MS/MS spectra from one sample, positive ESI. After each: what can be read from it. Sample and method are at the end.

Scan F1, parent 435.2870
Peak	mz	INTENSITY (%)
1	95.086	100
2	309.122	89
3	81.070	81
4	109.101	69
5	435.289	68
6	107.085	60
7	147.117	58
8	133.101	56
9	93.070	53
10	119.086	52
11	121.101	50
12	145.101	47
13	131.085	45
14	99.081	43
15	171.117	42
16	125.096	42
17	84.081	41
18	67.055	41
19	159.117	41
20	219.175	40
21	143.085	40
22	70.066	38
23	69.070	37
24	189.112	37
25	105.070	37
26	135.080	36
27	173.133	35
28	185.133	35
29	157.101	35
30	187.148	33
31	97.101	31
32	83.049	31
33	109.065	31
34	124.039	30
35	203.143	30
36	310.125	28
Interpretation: By mass alone: 173.133 C13H17+, 171.117 C13H15+, 159.117 C12H15+, 157.101 C12H13+, 147.117 C11H15+, 145.101 C11H13+, 143.085 C11H11+, 131.085 C10H11+, 119.086 C9H11+, 109.101 C8H13+, 107.085 C8H11+, 105.070 C8H9+, 97.101 C7H13+, 95.086 C7H11+, 93.070 C7H9+, 84.081 C5H10N+, 81.070 C6H9+, 70.066 C4H8N+, 69.070 C5H9+, 67.055 C5H7+. It comes off at 216 s.

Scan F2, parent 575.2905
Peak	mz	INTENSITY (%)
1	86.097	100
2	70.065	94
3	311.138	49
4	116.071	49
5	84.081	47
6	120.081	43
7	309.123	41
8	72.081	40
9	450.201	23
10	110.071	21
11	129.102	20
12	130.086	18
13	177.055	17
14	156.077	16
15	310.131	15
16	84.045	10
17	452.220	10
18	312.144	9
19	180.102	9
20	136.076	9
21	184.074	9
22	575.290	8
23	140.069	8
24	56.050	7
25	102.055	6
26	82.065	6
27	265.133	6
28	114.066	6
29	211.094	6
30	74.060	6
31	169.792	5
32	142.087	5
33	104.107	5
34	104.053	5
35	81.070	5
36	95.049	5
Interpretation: By mass alone: 120.081 C8H10N+, 116.071 C5H10NO2+, 104.107 C5H14NO+, 102.055 C4H8NO2+, 86.097 C5H12N+, 84.081 C5H10N+, 84.045 C4H6NO+, 82.065 C5H8N+, 74.060 C3H8NO+, 72.081 C4H10N+, 70.065 C4H8N+, 56.050 C3H6N+. It comes off at 164 s.

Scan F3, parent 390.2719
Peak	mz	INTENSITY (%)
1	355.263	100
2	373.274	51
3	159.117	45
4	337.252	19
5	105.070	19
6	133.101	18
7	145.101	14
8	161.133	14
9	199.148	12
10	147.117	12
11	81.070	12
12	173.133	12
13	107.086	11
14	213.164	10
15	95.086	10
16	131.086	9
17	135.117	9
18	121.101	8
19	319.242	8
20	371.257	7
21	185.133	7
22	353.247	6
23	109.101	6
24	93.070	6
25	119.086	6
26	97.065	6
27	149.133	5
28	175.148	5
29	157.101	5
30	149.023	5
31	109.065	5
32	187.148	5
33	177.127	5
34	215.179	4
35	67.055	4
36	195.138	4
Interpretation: Tentative composition C24H37O4+. The selected precursor is its M+1 isotope peak. It comes off at 275 s.

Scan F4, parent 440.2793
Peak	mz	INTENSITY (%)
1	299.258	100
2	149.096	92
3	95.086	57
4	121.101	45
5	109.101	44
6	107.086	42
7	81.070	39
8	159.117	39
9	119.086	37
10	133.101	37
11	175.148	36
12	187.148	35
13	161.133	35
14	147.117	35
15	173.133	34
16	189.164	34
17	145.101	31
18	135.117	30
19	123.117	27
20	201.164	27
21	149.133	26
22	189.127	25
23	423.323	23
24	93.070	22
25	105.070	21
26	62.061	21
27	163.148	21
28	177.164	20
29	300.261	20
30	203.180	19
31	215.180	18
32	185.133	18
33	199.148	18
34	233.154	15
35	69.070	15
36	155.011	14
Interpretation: Tentative composition C27H38NO4+. It comes off at 300 s.
Peak assignments: 69.070 C5H9+ | 81.070 C6H9+ | 93.070 C7H9+ | 95.086 C7H11+ | 105.070 C8H9+ | 107.086 C8H11+ | 109.101 C8H13+ | 119.086 C9H11+ | 123.117 C9H15+ | 135.117 C10H15+ | 145.101 C11H13+ | 147.117 C11H15+ | 149.096 C10H13O+ | 149.133 C11H17+ | 159.117 C12H15+ | 161.133 C12H17+ | 163.148 C12H19+ | 173.133 C13H17+ | 175.148 C13H19+ | 177.164 C13H21+ | 185.133 C14H17+ | 187.148 C14H19+ | 189.127 C13H17O+ | 189.164 C14H21+ | 199.148 C15H19+ | 201.164 C15H21+ | 203.180 C15H23+ | 215.180 C16H23+ | 233.154 C15H21O2+

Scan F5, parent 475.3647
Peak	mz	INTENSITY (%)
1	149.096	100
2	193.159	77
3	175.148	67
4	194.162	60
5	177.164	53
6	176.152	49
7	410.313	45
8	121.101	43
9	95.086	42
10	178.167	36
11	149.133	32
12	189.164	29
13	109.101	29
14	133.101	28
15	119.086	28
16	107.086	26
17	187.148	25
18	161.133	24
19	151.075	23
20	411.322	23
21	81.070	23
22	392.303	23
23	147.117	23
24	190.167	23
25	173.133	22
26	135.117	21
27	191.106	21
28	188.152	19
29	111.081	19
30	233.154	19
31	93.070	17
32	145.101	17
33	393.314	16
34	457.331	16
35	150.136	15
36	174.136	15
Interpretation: Likely formula C29H44O4 ([M+NH4]+, ion C29H48NO4+). The selected precursor is its M+1 isotope peak. It comes off at 307 s.

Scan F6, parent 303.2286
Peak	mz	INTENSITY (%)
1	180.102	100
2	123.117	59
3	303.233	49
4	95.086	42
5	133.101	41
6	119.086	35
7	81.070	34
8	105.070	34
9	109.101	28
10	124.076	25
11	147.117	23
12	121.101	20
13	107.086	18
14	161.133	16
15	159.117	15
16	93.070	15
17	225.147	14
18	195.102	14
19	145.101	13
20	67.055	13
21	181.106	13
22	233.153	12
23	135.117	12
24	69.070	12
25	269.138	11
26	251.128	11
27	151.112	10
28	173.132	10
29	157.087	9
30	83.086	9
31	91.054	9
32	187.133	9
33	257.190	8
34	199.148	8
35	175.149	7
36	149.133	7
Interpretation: Candidate ion formulas, none certain: C15H31N2O4+ (83% of fragment height). By mass alone: 157.087 C8H13O3+, 149.133 C11H17+, 135.117 C10H15+, 123.117 C9H15+, 109.101 C8H13+, 107.086 C8H11+, 95.086 C7H11+, 93.070 C7H9+, 91.054 C7H7+, 83.086 C6H11+, 81.070 C6H9+, 69.070 C5H9+, 67.055 C5H7+. It comes off at 188 s.

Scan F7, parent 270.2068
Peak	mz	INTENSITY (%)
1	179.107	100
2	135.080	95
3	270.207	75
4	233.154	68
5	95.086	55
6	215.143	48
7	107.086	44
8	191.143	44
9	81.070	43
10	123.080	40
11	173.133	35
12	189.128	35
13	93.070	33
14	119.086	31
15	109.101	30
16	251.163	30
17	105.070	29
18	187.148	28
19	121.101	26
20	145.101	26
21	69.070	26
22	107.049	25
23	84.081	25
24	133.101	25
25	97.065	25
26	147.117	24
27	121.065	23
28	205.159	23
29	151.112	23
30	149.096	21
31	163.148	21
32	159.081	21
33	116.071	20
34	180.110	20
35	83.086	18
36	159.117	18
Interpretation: The ion is C15H28NO3+. It comes off at 145 s.
Peak assignments: 69.070 C5H9+ | 81.070 C6H9+ | 83.086 C6H11+ | 93.070 C7H9+ | 95.086 C7H11+ | 97.065 C6H9O+ | 105.070 C8H9+ | 107.049 C7H7O+ | 107.086 C8H11+ | 109.101 C8H13+ | 119.086 C9H11+ | 121.065 C8H9O+ | 123.080 C8H11O+ | 135.080 C9H11O+ | 145.101 C11H13+ | 147.117 C11H15+ | 151.112 C10H15O+ | 159.117 C12H15+ | 163.148 C12H19+ | 173.133 C13H17+ (loss of C2H11NO3) | 187.148 C14H19+ (loss of CH9NO3) | 189.128 C13H17O+ (loss of C2H11NO2) | 191.143 C13H19O+ (loss of C2H9NO2) | 205.159 C14H21O+ (loss of CH7NO2) | 270.207 precursor

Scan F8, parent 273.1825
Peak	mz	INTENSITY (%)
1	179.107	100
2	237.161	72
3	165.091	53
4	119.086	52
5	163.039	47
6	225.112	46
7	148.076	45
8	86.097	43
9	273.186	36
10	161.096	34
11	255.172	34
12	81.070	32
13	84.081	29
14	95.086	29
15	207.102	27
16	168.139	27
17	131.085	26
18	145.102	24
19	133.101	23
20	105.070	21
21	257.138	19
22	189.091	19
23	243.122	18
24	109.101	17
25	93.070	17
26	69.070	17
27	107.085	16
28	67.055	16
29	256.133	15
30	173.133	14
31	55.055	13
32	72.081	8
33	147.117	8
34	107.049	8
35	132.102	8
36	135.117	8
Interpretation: Tentative composition C13H25N2O4+. This scan alone may not settle the call. It comes off at 177 s.
Peak assignments: 55.055 C4H7+ | 67.055 C5H7+ | 69.070 C5H9+ | 72.081 C4H10N+ | 81.070 C6H9+ | 84.081 C5H10N+ | 86.097 C5H12N+ | 93.070 C7H9+ | 95.086 C7H11+ | 105.070 C8H9+ | 107.049 C7H7O+ | 107.085 C8H11+ | 109.101 C8H13+ | 119.086 C9H11+ | 131.085 C10H11+ | 132.102 C6H14NO2+ | 135.117 C10H15+ | 145.102 C11H13+ | 147.117 C11H15+ | 148.076 C9H10NO+ | 161.096 C11H13O+ | 165.091 C10H13O2+ | 168.139 C10H18NO+ | 179.107 C11H15O2+ (loss of C2H10N2O2) | 237.161 C13H21N2O2+ (loss of 2 H2O) | 255.172 C13H23N2O3+ (loss of H2O)

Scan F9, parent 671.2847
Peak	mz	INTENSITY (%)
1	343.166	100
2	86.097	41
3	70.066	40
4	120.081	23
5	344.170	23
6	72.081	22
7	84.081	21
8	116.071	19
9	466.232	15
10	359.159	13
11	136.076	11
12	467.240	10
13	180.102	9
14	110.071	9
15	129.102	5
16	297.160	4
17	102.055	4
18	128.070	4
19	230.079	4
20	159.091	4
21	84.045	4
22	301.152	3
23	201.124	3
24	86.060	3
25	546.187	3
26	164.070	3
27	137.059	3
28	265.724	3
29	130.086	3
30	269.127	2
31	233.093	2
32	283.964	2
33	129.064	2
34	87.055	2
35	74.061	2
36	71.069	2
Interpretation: By mass alone: 120.081 C8H10N+, 116.071 C5H10NO2+, 86.097 C5H12N+, 84.081 C5H10N+, 72.081 C4H10N+, 70.066 C4H8N+. It comes off at 169 s.

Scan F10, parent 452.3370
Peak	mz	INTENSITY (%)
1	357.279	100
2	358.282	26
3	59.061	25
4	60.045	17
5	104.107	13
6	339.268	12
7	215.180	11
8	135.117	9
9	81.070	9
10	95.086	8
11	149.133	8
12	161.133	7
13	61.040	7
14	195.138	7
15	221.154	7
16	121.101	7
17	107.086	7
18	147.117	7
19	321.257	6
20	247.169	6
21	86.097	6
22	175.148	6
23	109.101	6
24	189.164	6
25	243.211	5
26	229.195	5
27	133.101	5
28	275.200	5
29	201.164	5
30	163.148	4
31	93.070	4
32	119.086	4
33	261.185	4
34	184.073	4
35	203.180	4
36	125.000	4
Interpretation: Tentatively CC(=O)OC1CC2CC(O)CCC2(C)C2CCC3(C)C(C(C)CCC(=O)O)CCC3C12 or a related isomer (C26H42O5, [M+NH4]+). Likely class: Steroids and steroid derivatives. It comes off at 297 s.
Candidates for C26H42O5 [M+NH4]+, with the chance of each: CC(=O)OC1CCC2(C)C(CCC3C2CC(O)C2(C)C(C(C)CCC(=O)O)CCC32)C1, p=0.25 | CC(=O)OC1CCC2(C)C(C1)CC(O)C1C2CCC2(C)C(C(C)CCC(=O)O)CCC12, p=0.13 | CC(=O)OC1CC2CC(O)CCC2(C)C2CCC3(C)C(C(C)CCC(=O)O)CCC3C12, p=0.13 | CC(=O)OC1CC2C(CCC3CC(O)CCC32C)C2CCC(C(C)CCC(=O)O)C12C, p=0.07 | none of these, p=0.42
Peak assignments: 81.070 C6H9+ | 93.070 C7H9+ | 95.086 C7H11+ | 107.086 C8H11+ | 109.101 C8H13+ | 119.086 C9H11+ | 135.117 C10H15+ | 147.117 C11H15+ | 149.133 C11H17+ | 161.133 C12H17+ | 163.148 C12H19+ | 175.148 C13H19+ | 189.164 C14H21+ | 195.138 C12H19O2+ | 201.164 C15H21+ | 215.180 C16H23+ | 221.154 C14H21O2+ | 229.195 C17H25+ | 243.211 C18H27+ | 247.169 C16H23O2+ | 275.200 C18H27O2+ | 321.257 C24H33+ | 339.268 C24H35O+ | 357.279 C24H37O2+ (loss of C2H9NO3)

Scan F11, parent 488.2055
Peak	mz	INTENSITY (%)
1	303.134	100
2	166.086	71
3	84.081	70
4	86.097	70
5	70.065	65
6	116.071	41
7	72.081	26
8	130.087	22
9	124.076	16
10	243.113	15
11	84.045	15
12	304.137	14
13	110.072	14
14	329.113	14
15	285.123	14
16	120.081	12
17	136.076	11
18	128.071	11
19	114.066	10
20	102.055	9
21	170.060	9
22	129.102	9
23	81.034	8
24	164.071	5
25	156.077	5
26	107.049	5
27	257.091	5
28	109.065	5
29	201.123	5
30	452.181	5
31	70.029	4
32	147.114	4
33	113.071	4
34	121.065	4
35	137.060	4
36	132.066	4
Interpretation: By mass alone: 130.087 C6H12NO2+, 120.081 C8H10N+, 116.071 C5H10NO2+, 102.055 C4H8NO2+, 86.097 C5H12N+, 84.081 C5H10N+, 84.045 C4H6NO+, 72.081 C4H10N+, 70.065 C4H8N+. It comes off at 146 s.

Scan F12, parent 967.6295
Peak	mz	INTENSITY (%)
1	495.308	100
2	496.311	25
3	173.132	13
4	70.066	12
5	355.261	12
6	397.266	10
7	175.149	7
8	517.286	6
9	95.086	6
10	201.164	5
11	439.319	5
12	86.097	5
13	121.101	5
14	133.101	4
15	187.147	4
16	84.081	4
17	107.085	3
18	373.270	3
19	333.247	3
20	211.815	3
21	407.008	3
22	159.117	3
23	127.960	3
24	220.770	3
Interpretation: By mass alone: 173.132 C13H17+, 95.086 C7H11+, 86.097 C5H12N+, 70.066 C4H8N+. It comes off at 256 s.

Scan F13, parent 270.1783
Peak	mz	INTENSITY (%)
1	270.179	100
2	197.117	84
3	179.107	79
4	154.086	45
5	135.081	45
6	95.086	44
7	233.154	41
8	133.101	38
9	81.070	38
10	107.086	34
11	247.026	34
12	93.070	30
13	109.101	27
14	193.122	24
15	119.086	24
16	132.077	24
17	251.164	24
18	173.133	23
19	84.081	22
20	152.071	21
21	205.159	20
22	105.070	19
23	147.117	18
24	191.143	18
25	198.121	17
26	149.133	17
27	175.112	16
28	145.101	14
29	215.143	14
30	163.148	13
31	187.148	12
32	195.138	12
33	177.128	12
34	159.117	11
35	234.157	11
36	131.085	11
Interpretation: By mass alone: 84.081 C5H10N+. It comes off at 135 s.

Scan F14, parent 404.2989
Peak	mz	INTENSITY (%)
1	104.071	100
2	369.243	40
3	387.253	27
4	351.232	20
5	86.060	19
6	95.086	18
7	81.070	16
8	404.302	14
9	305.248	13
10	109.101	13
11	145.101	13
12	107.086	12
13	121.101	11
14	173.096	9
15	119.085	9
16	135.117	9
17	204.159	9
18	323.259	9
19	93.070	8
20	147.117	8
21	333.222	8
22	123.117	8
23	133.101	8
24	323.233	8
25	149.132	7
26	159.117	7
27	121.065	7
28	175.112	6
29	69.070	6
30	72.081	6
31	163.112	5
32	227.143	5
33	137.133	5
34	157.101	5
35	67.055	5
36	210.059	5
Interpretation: A weak lead: CAR 14:0;O2, C21H41NO6, [M+H]+. This scan alone may not settle the call. It comes off at 215 s.
Peak assignments: 67.055 C5H7+ | 69.070 C5H9+ | 72.081 C4H10N+ | 81.070 C6H9+ | 86.060 C4H8NO+ | 93.070 C7H9+ | 95.086 C7H11+ | 104.071 C4H10NO2+ | 107.086 C8H11+ | 109.101 C8H13+ | 119.085 C9H11+ | 121.065 C8H9O+ | 123.117 C9H15+ | 135.117 C10H15+ | 137.133 C10H17+ | 145.101 C11H13+ | 147.117 C11H15+ | 149.132 C11H17+ | 157.101 C12H13+ | 159.117 C12H15+ | 163.112 C11H15O+ | 173.096 C12H13O+ | 175.112 C12H15O+ | 204.159 C10H22NO3+ | 305.248 C20H33O2+ (loss of CH9NO4) | 323.259 C20H35O3+ (loss of CH7NO3) | 404.302 precursor

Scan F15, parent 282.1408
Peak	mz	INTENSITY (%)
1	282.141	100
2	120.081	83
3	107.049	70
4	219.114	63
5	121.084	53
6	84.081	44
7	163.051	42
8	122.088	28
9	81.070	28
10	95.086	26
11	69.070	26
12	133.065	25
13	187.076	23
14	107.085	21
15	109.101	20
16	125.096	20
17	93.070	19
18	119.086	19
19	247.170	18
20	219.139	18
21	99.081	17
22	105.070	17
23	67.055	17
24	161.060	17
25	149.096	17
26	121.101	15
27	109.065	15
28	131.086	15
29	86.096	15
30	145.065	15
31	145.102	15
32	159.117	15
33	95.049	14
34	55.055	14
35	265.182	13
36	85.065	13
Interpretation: By mass alone: 95.086 C7H11+, 93.070 C7H9+, 86.096 C5H12N+, 84.081 C5H10N+, 81.070 C6H9+, 69.070 C5H9+, 67.055 C5H7+, 55.055 C4H7+. It comes off at 168 s.

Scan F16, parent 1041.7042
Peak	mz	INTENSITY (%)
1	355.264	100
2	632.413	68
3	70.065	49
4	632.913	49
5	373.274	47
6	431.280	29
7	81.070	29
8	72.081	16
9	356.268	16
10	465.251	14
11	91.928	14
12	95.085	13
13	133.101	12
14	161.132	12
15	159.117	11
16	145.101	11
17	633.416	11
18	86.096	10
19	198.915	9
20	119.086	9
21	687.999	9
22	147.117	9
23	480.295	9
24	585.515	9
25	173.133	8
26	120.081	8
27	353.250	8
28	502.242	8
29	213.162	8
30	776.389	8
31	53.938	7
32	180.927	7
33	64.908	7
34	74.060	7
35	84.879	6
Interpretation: By mass alone: 173.133 C13H17+, 161.132 C12H17+, 159.117 C12H15+, 147.117 C11H15+, 145.101 C11H13+, 120.081 C8H10N+, 119.086 C9H11+, 95.085 C7H11+, 86.096 C5H12N+, 81.070 C6H9+, 74.060 C3H8NO+, 72.081 C4H10N+, 70.065 C4H8N+. It comes off at 236 s.

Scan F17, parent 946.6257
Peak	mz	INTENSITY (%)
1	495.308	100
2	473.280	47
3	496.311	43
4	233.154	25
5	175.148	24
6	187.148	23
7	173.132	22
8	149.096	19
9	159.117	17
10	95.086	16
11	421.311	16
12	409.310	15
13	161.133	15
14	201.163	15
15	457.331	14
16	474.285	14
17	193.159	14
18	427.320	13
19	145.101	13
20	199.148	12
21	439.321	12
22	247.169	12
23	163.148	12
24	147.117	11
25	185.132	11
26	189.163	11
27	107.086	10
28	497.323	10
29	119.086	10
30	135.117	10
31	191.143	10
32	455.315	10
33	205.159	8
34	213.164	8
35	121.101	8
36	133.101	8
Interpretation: By mass alone: 173.132 C13H17+, 163.148 C12H19+, 161.133 C12H17+, 159.117 C12H15+, 147.117 C11H15+, 145.101 C11H13+, 135.117 C10H15+, 119.086 C9H11+, 107.086 C8H11+, 95.086 C7H11+. It comes off at 256 s.

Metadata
Organism: Mus musculus
MS platform: Q Exactive
Study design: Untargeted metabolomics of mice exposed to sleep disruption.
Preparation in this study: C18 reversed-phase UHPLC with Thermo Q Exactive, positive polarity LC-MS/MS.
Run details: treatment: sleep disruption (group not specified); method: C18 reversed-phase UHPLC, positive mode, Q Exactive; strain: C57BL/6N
Project: ONR MouseStudy
Tags: Sleep disruption
